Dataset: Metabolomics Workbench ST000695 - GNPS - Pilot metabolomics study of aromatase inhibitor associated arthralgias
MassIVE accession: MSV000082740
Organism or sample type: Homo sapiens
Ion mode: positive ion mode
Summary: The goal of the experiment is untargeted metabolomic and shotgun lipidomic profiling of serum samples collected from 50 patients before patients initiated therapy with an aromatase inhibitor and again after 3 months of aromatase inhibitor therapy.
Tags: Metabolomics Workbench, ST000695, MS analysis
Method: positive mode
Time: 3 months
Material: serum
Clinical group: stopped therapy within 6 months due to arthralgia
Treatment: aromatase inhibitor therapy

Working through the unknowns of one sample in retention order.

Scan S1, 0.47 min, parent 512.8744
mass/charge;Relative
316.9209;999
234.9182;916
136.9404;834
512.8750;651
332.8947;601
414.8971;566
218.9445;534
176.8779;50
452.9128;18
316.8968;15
Likely inorganic or metal-containing ion. (p = 0.80)

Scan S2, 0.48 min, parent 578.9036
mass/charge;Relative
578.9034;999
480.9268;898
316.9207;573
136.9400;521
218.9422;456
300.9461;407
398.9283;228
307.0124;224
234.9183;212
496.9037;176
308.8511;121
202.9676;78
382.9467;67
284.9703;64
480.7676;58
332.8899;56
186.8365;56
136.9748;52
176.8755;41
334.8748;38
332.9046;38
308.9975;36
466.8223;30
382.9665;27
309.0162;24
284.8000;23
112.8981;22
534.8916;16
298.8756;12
Likely inorganic or metal-containing ion. (p = 0.80)

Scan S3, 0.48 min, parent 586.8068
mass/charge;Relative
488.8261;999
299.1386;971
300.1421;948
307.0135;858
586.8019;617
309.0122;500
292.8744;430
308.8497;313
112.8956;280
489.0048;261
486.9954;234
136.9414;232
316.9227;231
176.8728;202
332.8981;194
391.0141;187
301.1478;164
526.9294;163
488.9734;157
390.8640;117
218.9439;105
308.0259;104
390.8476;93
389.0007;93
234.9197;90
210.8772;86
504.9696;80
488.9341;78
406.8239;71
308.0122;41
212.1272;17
Likely inorganic or metal-containing ion. (p = 0.80)

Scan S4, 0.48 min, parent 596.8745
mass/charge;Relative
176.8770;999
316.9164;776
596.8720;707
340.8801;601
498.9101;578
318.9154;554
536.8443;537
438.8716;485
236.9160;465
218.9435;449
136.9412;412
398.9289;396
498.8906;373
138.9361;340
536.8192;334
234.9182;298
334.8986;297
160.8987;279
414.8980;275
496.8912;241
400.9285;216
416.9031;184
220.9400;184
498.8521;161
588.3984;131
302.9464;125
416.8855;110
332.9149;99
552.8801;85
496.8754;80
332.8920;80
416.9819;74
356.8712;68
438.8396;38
Likely inorganic or metal-containing ion. A better scan would help confirm this. (p = 0.78)

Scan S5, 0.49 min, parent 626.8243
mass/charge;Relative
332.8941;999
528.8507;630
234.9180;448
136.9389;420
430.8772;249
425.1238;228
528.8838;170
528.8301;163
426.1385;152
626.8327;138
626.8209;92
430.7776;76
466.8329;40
Likely inorganic or metal-containing ion. (p = 0.80)

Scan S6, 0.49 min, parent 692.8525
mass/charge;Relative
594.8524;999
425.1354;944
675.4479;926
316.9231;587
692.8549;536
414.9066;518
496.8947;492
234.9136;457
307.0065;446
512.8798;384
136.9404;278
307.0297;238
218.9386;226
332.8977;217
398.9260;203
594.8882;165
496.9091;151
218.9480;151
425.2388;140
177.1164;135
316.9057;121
Likely inorganic or metal-containing ion. (p = 0.65)

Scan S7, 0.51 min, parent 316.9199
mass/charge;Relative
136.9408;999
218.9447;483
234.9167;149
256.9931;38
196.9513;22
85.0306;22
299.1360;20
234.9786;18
Probably not a sample metabolite as such: salt cluster ion, C4H9O8PNaK2+. (p = 0.97)

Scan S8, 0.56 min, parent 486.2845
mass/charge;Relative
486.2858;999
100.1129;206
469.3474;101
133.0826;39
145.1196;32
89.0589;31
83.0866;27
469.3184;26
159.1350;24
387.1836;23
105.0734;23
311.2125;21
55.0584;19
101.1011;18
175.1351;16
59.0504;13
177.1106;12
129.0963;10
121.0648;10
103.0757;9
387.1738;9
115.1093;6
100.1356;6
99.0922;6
Low-mass fragments fit 100.1129 C6H14N+, 89.0589 C4H9O2+, 83.0866 C6H11+.
